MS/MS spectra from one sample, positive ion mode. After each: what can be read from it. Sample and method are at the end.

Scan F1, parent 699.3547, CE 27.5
• [699.3530]=999 = C33H56NaO14+ precursor
• [471.2166]=102
• [469.2030]=75 = C21H34NaO10+
• [97.0285]=43 = C5H5O2+
• [93.0701]=43 = C7H9+
• [91.0543]=55 = C7H7+
• [85.0287]=70 = C4H5O2+
• [81.0340]=48 = C5H5O+
• [79.0546]=44 = C6H7+
• [73.0288]=49 = C3H5O2+
• [71.0497]=50 = C4H7O+
• [69.0340]=39 = C4H5O+
• [67.0547]=44 = C5H7+
• [61.0290]=53 = C2H5O2+
Assignment: Best ion formula, uncertain: C33H56NaO14+.

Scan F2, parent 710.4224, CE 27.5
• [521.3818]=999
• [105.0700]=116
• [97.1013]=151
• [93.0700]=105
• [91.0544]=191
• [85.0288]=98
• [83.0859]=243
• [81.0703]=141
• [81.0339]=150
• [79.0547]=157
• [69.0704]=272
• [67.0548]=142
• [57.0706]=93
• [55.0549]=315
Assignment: Small ions: 105.0700 C8H9+, 97.1013 C7H13+, 93.0700 C7H9+, 91.0544 C7H7+, 85.0288 C4H5O2+, 83.0859 C6H11+, 81.0703 C6H9+, 81.0339 C5H5O+, 79.0547 C6H7+. Possible markers: 91.0544 (benzyl or tropylium).

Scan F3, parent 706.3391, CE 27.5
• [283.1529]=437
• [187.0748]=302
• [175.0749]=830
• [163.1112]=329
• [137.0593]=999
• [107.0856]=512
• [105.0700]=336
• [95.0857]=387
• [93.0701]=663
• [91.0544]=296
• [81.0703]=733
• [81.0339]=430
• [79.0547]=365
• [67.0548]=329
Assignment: Small ions: 163.1112 C11H15O+, 107.0856 C8H11+, 105.0700 C8H9+, 95.0857 C7H11+, 93.0701 C7H9+, 91.0544 C7H7+, 81.0703 C6H9+, 81.0339 C5H5O+, 79.0547 C6H7+. Possible markers: 91.0544 (benzyl or tropylium). Ranked ion formulas (unconfirmed): C29H57NO16P+ 0.18; C34H53NNaO13+ 0.08.

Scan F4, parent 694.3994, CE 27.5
• [497.3083]=412
• [465.2825]=444
• [447.2717]=329
• [439.2671]=477 = C24H39O7+
• [193.1216]=326 = C12H17O2+
• [119.0854]=340 = C9H11+
• [109.1012]=705 = C8H13+
• [93.0701]=367 = C7H9+
• [91.0544]=451 = C7H7+
• [81.0702]=523 = C6H9+
• [81.0338]=521 = C5H5O+
• [79.0546]=377 = C6H7+
• [71.0496]=327 = C4H7O+
• [67.0548]=999 = C5H7+
Assignment: Tentatively the lipid MGDG 24:3;O4 (C33H56O14, [M+NH4]+).

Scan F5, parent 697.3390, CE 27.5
• [697.3383]=999 = C33H54NaO14+ precursor
• [469.2028]=175 = C21H34NaO10+
• [193.1221]=33 = C12H17O2+
• [105.0700]=34 = C8H9+
• [97.0286]=48 = C5H5O2+
• [91.0545]=50 = C7H7+
• [91.0393]=40 = C3H7O3+
• [85.0288]=91 = C4H5O2+
• [81.0703]=37 = C6H9+
• [81.0339]=75 = C5H5O+
• [73.0289]=45 = C3H5O2+
• [69.0341]=36 = C4H5O+
• [61.0290]=62 = C2H5O2+
• [57.0342]=32 = C3H5O+
Assignment: Tentatively the lipid MGDG 24:4;O4 (C33H54O14, [M+Na]+).

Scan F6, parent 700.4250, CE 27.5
• [503.3348]=567 = C30H47O6+ (loss of C6H15NO6)
• [467.3145]=444
• [457.3293]=716 = C29H45O4+
• [439.3190]=501
• [187.1474]=587 = C14H19+
• [159.1163]=366 = C12H15+
• [145.1007]=539 = C11H13+
• [133.1008]=508 = C10H13+
• [121.1010]=387 = C9H13+
• [119.0853]=999 = C9H11+
• [107.0856]=910 = C8H11+
• [105.0700]=410 = C8H9+
• [95.0856]=437 = C7H11+
• [93.0700]=405 = C7H9+
Assignment: [M+NH4]+ of C36H58O12; a weak lead is CC1(C)CCC2(C(=O)OC3OC(CO)C(O)C(O)C3O)CCC3(C)C(=CCC4C5(C)CC(O)C(O)C(CO)(CO)C5CCC43C)C2C1O or something close to it. Class: Prenol lipids.

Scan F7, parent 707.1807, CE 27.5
• [323.0540]=999 = C18H11O6+
• [305.0434]=63
• [295.0591]=526 = C17H11O5+
• [279.0643]=63 = C17H11O4+
• [277.0486]=246 = C17H9O4+
• [267.0643]=101 = C16H11O4+
• [249.0538]=397 = C16H9O3+
• [239.0694]=73 = C15H11O3+
• [221.0591]=258 = C15H9O2+
• [211.0747]=32
• [205.0642]=24
• [193.0642]=70 = C14H9O+
• [165.0694]=55 = C13H9+
• [111.0441]=23
Assignment: [M+H]+ of C32H34O18; a weak lead is O=C(C=Cc1cc(O)c2c(c1)C(C(=O)OC1CC(O)(C(=O)O)CC(O)C1O)C(c1ccc(O)c(O)c1)O2)OC1CC(O)(C(=O)O)CC(O)C1O or something close to it.

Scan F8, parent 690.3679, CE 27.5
• [493.2780]=999 = C27H41O8+ (loss of C6H15NO6)
• [285.1689]=282 = C15H25O5+
• [283.1532]=370 = C15H23O5+
• [211.1322]=353 = C12H19O3+
• [193.1219]=283 = C12H17O2+
• [95.0493]=258 = C6H7O+
• [93.0701]=300 = C7H9+
• [91.0545]=331 = C7H7+
• [85.0288]=265 = C4H5O2+
• [83.0859]=257 = C6H11+
• [81.0703]=285 = C6H9+
• [81.0339]=500 = C5H5O+
• [79.0546]=324 = C6H7+
• [55.0550]=259 = C4H7+
Assignment: Tentatively the lipid MGDG 24:5;O4 (C33H52O14, [M+NH4]+).

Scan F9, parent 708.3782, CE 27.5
• [493.2785]=409
• [475.2670]=999
• [283.1528]=318 = C15H23O5+
• [267.1579]=322 = C15H23O4+
• [105.0699]=301 = C8H9+
• [95.0492]=340 = C6H7O+
• [93.0700]=470 = C7H9+
• [91.0544]=371 = C7H7+
• [83.0859]=305 = C6H11+
• [81.0702]=410 = C6H9+
• [81.0338]=807 = C5H5O+
• [79.0546]=488 = C6H7+
• [67.0548]=363 = C5H7+
• [57.0342]=323 = C3H5O+
Assignment: Ion C33H58NO15+, likely [M+NH4]+ of C33H54O15; structure open.

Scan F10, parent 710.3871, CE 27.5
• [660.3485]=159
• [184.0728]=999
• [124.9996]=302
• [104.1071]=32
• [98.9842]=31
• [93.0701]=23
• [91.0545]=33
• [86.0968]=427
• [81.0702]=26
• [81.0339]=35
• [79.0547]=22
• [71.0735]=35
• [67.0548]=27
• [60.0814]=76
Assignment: Small ions: 86.0968 C5H12N+. Ranked ion formulas (unconfirmed): C33H61NO13P+ 0.27.

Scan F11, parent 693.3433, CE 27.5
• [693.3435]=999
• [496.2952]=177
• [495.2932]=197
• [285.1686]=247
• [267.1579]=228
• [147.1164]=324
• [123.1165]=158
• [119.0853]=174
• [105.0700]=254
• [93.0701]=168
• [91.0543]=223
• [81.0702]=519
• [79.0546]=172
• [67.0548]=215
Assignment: Small ions: 147.1164 C11H15+, 123.1165 C9H15+, 119.0853 C9H11+, 105.0700 C8H9+, 93.0701 C7H9+, 91.0543 C7H7+, 81.0702 C6H9+, 79.0546 C6H7+. Possible markers: 91.0543 (benzyl or tropylium). Ranked ion formulas (unconfirmed): C40H53O8S+ 0.31; C34H54NaO13+ 0.10.

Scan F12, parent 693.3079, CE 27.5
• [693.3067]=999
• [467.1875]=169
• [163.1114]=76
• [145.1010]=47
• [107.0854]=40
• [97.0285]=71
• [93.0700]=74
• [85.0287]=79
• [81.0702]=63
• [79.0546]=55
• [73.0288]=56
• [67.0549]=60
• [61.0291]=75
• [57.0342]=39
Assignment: Small ions: 163.1114 C11H15O+, 145.1010 C11H13+, 107.0854 C8H11+, 97.0285 C5H5O2+, 93.0700 C7H9+, 85.0287 C4H5O2+, 81.0702 C6H9+, 79.0546 C6H7+, 73.0288 C3H5O2+. Ranked ion formulas (unconfirmed): C33H50NaO14+ 0.31.

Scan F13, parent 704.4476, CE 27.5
• [704.4482]=137 = C36H67NO10P+ precursor
• [184.0727]=999 = C5H15NO4P+
• [124.9996]=366 = C2H6O4P+
• [104.1070]=40 = C5H14NO+
• [98.9844]=46 = H4O4P+
• [86.0967]=524 = C5H12N+
• [71.0735]=51
• [60.0814]=105 = C3H10N+
Assignment: Tentatively the lipid PC 28:3;O2 (C36H66NO10P, [M+H]+).

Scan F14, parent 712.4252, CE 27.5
• [515.3351]=970 = C31H47O6+ (loss of C6H15NO6)
• [307.2253]=749
• [283.1525]=969
• [227.1267]=607 = C12H19O4+
• [163.1111]=723 = C11H15O+
• [145.1009]=573 = C11H13+
• [135.1164]=747 = C10H15+
• [121.1009]=399 = C9H13+
• [107.0855]=616 = C8H11+
• [95.0856]=768 = C7H11+
• [93.0700]=999 = C7H9+
• [81.0703]=676 = C6H9+
• [79.0546]=844 = C6H7+
• [67.0548]=725 = C5H7+
Assignment: Ion C37H62NO12+, likely [M+NH4]+ of C37H58O12; structure open.

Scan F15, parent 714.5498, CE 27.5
• [534.4871]=180 = C34H64NO3+ (loss of C6H12O6)
• [516.4756]=282 = C34H62NO2+ (loss of C6H14O7)
• [262.2520]=999 = C18H32N+
• [250.2518]=86 = C17H32N+
• [95.0857]=105 = C7H11+
• [95.0732]=119
• [94.0653]=250 = C6H8N+
• [93.0701]=138 = C7H9+
• [91.0545]=118 = C7H7+
• [81.0703]=137 = C6H9+
• [79.0546]=145 = C6H7+
• [69.0704]=100 = C5H9+
• [67.0548]=187 = C5H7+
• [55.0550]=87 = C4H7+
Assignment: Tentatively the lipid HexCer 34:2;O3 (C40H75NO9, [M+H]+).

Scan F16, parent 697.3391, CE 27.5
• [697.3376]=999 = C33H54NaO14+ precursor
• [469.2025]=202 = C21H34NaO10+
• [251.1239]=44
• [243.0842]=40 = C9H16NaO6+
• [193.1226]=50 = C12H17O2+
• [97.0285]=42 = C5H5O2+
• [93.0701]=45 = C7H9+
• [91.0544]=55 = C7H7+
• [85.0287]=87 = C4H5O2+
• [81.0702]=43 = C6H9+
• [81.0338]=77 = C5H5O+
• [79.0546]=43 = C6H7+
• [67.0548]=41 = C5H7+
• [61.0290]=71 = C2H5O2+
Assignment: Tentatively the lipid MGDG 24:4;O4 (C33H54O14, [M+Na]+).

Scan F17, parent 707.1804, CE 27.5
• [341.0645]=188 = C18H13O7+
• [323.0540]=999 = C18H11O6+
• [295.0592]=433 = C17H11O5+
• [249.0538]=206 = C16H9O3+
• [221.0592]=173 = C15H9O2+
• [187.0385]=134 = C11H7O3+
• [173.0228]=278
• [163.0385]=956 = C9H7O3+
• [162.0307]=154 = C9H6O3+•
• [161.0229]=202 = C9H5O3+
• [145.0280]=114 = C9H5O2+
• [135.0438]=145 = C8H7O2+
• [133.0282]=238 = C8H5O2+
• [123.0439]=158 = C7H7O2+
Assignment: [M+H]+ of C32H34O18; a weak lead is O=C(C=Cc1cc(O)c2c(c1)C(C(=O)OC1CC(O)(C(=O)O)CC(O)C1O)C(c1ccc(O)c(O)c1)O2)OC1CC(O)(C(=O)O)CC(O)C1O or something close to it.
Ranked candidates for C32H34O18 [M+H]+: O=C(C=Cc1ccc(O)c2c1C(C(=O)OC1CC(O)(C(=O)O)CC(O)C1O)C(c1ccc(O)c(O)c1)O2)OC1CC(O)(C(=O)O)CC(O)C1O, p=0.08 | O=C(C=Cc1cc(O)c2c(c1)C(c1ccc(O)c(O)c1)C(C(=O)OC1CC(O)(C(=O)O)CC(O)C1O)O2)OC1CC(O)(C(=O)O)CC(O)C1O, p=0.05 | O=C(C=Cc1cc(O)c2c(c1)C(C(=O)OC1CC(O)(C(=O)O)CC(O)C1O)C(c1ccc(O)c(O)c1)O2)OC1CC(O)(C(=O)O)CC(O)C1O, p=0.04 | none of these, p=0.83

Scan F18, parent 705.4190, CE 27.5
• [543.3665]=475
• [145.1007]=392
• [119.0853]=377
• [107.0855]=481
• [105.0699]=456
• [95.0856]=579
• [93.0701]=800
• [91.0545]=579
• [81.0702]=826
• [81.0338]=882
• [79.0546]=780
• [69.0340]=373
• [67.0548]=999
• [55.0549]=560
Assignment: Precursor loses C6H10O5 to 543.3665. Small ions: 145.1007 C11H13+, 119.0853 C9H11+, 107.0855 C8H11+, 105.0699 C8H9+, 95.0856 C7H11+, 93.0701 C7H9+, 91.0545 C7H7+, 81.0702 C6H9+, 81.0338 C5H5O+, 79.0546 C6H7+, 69.0340 C4H5O+. Possible markers: 91.0545 (benzyl or tropylium).

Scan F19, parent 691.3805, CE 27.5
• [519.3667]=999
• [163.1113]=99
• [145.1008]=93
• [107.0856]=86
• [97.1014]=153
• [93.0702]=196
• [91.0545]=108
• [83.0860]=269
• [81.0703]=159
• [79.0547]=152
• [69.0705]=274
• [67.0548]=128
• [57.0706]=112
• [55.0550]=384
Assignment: Small ions: 163.1113 C11H15O+, 145.1008 C11H13+, 107.0856 C8H11+, 97.1014 C7H13+, 93.0702 C7H9+, 91.0545 C7H7+, 83.0860 C6H11+, 81.0703 C6H9+, 79.0547 C6H7+.

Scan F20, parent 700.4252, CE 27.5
• [457.3293]=391 = C29H45O4+
• [439.3189]=409
• [187.1476]=713 = C14H19+
• [161.1321]=472 = C12H17+
• [159.1162]=440 = C12H15+
• [147.1165]=578 = C11H15+
• [145.1009]=483 = C11H13+
• [133.1008]=574 = C10H13+
• [131.0852]=497 = C10H11+
• [119.0854]=999 = C9H11+
• [107.0855]=594 = C8H11+
• [105.0699]=625 = C8H9+
• [95.0857]=469 = C7H11+
• [93.0701]=493 = C7H9+
Assignment: [M+NH4]+ of C36H58O12; a weak lead is CC1(C)CCC2(C(=O)OC3OC(CO)C(O)C(O)C3O)CCC3(C)C(=CCC4C5(C)CC(O)C(O)C(CO)(CO)C5CCC43C)C2C1O or something close to it. Class: Prenol lipids.

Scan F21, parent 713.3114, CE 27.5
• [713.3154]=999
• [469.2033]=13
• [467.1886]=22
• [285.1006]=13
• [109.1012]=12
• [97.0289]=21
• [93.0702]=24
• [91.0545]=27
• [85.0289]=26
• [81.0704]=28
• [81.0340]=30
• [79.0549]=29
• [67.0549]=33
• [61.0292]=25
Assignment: Small ions: 109.1012 C8H13+, 97.0289 C5H5O2+, 93.0702 C7H9+, 91.0545 C7H7+, 85.0289 C4H5O2+, 81.0704 C6H9+, 81.0340 C5H5O+. Possible markers: 91.0545 (benzyl or tropylium).

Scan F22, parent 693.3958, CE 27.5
• [521.3817]=999 = C31H53O6+ (loss of C3H9O6P)
• [105.0699]=163 = C8H9+
• [97.1013]=191 = C7H13+
• [95.0492]=125 = C6H7O+
• [93.0700]=130 = C7H9+
• [91.0544]=245 = C7H7+
• [85.0288]=132 = C4H5O2+
• [83.0859]=329 = C6H11+
• [81.0702]=216 = C6H9+
• [81.0339]=213 = C5H5O+
• [79.0546]=186 = C6H7+
• [69.0704]=363 = C5H9+
• [67.0548]=162 = C5H7+
• [55.0550]=418 = C4H7+
Assignment: Best ion formula, uncertain: C34H62O12P+.

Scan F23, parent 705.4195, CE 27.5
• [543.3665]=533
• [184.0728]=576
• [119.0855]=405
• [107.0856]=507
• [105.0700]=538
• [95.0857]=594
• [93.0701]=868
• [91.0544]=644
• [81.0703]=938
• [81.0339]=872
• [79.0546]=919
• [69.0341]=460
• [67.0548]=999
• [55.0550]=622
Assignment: Precursor loses C6H10O5 to 543.3665. Small ions: 119.0855 C9H11+, 107.0856 C8H11+, 105.0700 C8H9+, 95.0857 C7H11+, 93.0701 C7H9+, 91.0544 C7H7+, 81.0703 C6H9+, 81.0339 C5H5O+, 79.0546 C6H7+. Possible markers: 91.0544 (benzyl or tropylium).

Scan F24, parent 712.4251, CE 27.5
• [515.3350]=546 = C31H47O6+ (loss of C6H15NO6)
• [307.2257]=673 = C19H31O3+
• [283.1529]=739 = C15H23O5+
• [135.1165]=346 = C10H15+
• [121.1010]=344 = C9H13+
• [107.0856]=360 = C8H11+
• [105.0700]=305 = C8H9+
• [95.0857]=430 = C7H11+
• [93.0701]=999 = C7H9+
• [91.0545]=410 = C7H7+
• [81.0703]=649 = C6H9+
• [79.0546]=838 = C6H7+
• [67.0548]=680 = C5H7+
• [55.0549]=369 = C4H7+
Assignment: Ion C37H62NO12+, likely [M+NH4]+ of C37H58O12; structure open.

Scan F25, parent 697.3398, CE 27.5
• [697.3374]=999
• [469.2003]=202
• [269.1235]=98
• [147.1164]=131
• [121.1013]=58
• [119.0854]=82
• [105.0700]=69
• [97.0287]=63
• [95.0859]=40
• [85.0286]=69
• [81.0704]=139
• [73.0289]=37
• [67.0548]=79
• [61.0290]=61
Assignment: Small ions: 147.1164 C11H15+, 121.1013 C9H13+, 119.0854 C9H11+, 105.0700 C8H9+, 97.0287 C5H5O2+, 95.0859 C7H11+, 85.0286 C4H5O2+, 81.0704 C6H9+, 73.0289 C3H5O2+.

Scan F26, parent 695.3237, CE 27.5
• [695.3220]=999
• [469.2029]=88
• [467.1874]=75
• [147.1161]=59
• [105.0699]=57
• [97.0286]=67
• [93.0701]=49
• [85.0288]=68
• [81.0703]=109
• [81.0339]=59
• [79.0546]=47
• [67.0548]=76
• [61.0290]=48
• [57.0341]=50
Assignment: Small ions: 105.0699 C8H9+, 97.0286 C5H5O2+, 93.0701 C7H9+, 85.0288 C4H5O2+, 81.0703 C6H9+, 81.0339 C5H5O+, 79.0546 C6H7+.

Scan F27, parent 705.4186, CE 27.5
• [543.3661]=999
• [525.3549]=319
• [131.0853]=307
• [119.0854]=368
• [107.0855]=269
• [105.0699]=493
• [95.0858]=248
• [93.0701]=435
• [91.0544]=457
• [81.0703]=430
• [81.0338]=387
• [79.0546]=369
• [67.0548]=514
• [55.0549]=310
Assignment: Precursor loses C6H10O5 to 543.3661, C6H12O6 to 525.3549. Small ions: 131.0853 C10H11+, 119.0854 C9H11+, 107.0855 C8H11+, 105.0699 C8H9+, 95.0858 C7H11+, 93.0701 C7H9+, 91.0544 C7H7+, 81.0703 C6H9+, 81.0338 C5H5O+, 79.0546 C6H7+. Possible markers: 91.0544 (benzyl or tropylium).

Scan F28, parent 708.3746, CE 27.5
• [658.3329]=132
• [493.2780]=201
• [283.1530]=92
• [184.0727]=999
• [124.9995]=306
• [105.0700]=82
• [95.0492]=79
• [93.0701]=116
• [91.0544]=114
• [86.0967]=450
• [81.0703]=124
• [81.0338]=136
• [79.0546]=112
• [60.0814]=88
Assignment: Small ions: 105.0700 C8H9+, 95.0492 C6H7O+, 93.0701 C7H9+, 91.0544 C7H7+, 86.0967 C5H12N+, 81.0703 C6H9+, 81.0338 C5H5O+, 79.0546 C6H7+.

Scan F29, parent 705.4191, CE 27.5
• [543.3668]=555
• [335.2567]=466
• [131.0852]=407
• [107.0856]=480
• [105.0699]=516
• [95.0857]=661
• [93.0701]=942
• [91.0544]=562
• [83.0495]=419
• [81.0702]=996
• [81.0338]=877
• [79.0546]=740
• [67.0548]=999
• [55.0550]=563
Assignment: Precursor loses C6H10O5 to 543.3668. Small ions: 131.0852 C10H11+, 107.0856 C8H11+, 105.0699 C8H9+, 95.0857 C7H11+, 93.0701 C7H9+, 91.0544 C7H7+, 83.0495 C5H7O+, 81.0702 C6H9+, 81.0338 C5H5O+, 79.0546 C6H7+. Possible markers: 91.0544 (benzyl or tropylium).

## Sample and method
Source given for the study: Nerium oleander
Mass spectrometer: Q Exactive
Study: Reference metabolome of Nerium oleander, several tissues, redundant spectra removed
